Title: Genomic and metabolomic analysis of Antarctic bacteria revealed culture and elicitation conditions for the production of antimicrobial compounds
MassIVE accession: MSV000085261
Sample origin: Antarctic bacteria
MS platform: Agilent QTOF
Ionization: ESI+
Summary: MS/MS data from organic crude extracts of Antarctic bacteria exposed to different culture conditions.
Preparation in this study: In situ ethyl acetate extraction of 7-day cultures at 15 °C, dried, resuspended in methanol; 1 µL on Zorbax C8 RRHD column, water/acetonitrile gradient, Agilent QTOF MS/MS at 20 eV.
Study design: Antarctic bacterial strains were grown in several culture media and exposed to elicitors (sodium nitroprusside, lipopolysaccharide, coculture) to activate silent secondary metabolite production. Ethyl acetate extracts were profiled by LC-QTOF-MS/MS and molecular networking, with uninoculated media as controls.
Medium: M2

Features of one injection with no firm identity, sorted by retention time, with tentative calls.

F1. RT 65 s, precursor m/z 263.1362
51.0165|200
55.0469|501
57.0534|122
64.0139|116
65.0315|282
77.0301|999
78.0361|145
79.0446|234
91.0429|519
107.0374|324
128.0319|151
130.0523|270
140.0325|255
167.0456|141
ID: Composition C14H19N2O3+; not identified further. A better scan would help confirm this. Much of the strong signal is not assigned to this ion.

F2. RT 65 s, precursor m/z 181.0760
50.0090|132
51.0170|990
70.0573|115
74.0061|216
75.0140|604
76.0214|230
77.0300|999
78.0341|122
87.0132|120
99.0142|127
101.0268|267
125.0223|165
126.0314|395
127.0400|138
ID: Composition C12H9N2+; not identified further. A better scan would help confirm this. Much of the strong signal is not assigned to this ion.

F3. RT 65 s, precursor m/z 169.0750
51.0214|93 [C4H3+]
62.0134|156
63.0220|999 [C5H3+]
65.0375|418 [C5H5+]
74.0143|123
75.0215|143
87.0208|121
88.0292|224
89.0374|916 [C7H5+]
90.0433|111
113.0396|172 [C9H5+]
114.0453|175
115.0537|166 [C9H7+]
140.0466|113
ID: [M+H]+ of C11H8N2; best candidate, uncertain: Norharman, c1ccc2c(c1)[nH]c1cnccc12.
Chance of each structure for C11H8N2 [M+H]+: Norharman, c1ccc2c(c1)[nH]c1cnccc12 53% | C1=Cc2c[nH]c3cccc(c23)C=N1 4% | other 43%

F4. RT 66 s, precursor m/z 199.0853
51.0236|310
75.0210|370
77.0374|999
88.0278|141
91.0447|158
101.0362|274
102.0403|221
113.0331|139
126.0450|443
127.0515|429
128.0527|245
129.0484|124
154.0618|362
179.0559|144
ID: Composition C12H11N2O+; not identified further. Another ion of the same compound would help confirm this. Much of the strong signal is not assigned to this ion.

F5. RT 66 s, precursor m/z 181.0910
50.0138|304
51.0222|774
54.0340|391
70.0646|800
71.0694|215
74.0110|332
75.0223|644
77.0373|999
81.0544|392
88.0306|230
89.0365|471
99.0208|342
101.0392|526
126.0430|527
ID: Unknown.

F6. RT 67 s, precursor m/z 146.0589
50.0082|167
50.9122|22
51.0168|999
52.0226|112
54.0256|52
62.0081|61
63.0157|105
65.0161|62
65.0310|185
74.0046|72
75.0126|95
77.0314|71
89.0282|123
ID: Composition C9H8NO+; not identified further. Much of the strong signal is not assigned to this ion.

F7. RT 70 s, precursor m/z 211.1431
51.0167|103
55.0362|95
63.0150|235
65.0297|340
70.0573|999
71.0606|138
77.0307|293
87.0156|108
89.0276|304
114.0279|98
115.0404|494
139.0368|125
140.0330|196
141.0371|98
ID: Best ion formula, uncertain: C11H19N2O2+. A better scan would help confirm this. Much of the strong signal is not assigned to this ion.

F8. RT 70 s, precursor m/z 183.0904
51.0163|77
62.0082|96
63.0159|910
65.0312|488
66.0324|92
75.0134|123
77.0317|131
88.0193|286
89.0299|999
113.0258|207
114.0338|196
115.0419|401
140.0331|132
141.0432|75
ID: Best ion formula, uncertain: C12H11N2+. A better scan would help confirm this. Much of the strong signal is not assigned to this ion.

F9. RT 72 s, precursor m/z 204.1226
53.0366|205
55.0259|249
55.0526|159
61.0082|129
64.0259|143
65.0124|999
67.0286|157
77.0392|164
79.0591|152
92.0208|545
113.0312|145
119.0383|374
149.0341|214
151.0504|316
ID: Composition C10H14N5+; not identified further. A better scan would help confirm this. Much of the strong signal is not assigned to this ion.

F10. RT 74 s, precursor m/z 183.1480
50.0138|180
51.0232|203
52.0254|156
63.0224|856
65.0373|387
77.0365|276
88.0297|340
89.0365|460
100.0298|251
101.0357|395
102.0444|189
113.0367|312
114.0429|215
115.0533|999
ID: Best ion formula, uncertain: C10H19N2O+. A better scan would help confirm this. Much of the strong signal is not assigned to this ion.

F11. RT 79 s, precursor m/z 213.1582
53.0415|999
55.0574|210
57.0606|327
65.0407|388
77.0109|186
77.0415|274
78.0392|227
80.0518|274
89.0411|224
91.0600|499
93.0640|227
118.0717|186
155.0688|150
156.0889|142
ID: Composition C11H21N2O2+; not identified further. A better scan would help confirm this. Much of the strong signal is not assigned to this ion.

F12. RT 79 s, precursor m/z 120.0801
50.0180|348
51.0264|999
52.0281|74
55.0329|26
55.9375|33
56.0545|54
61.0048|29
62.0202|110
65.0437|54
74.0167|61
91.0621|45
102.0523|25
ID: Composition C8H10N+; not identified further. A better scan would help confirm this. Much of the strong signal is not assigned to this ion.

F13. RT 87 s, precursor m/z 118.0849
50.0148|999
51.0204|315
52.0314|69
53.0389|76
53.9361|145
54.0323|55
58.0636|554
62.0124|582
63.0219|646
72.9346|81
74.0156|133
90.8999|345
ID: Best ion formula, uncertain: C5H12NO2+.

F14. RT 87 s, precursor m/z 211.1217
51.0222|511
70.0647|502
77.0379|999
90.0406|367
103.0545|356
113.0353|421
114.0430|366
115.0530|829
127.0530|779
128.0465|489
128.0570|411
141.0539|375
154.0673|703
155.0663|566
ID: Composition C14H15N2+; not identified further. A better scan would help confirm this. Much of the strong signal is not assigned to this ion.

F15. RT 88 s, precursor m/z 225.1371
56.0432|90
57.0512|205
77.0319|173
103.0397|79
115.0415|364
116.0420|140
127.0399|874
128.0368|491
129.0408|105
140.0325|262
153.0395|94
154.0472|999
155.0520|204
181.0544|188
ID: Composition C15H17N2+; not identified further. A better scan would help confirm this. Much of the strong signal is not assigned to this ion.
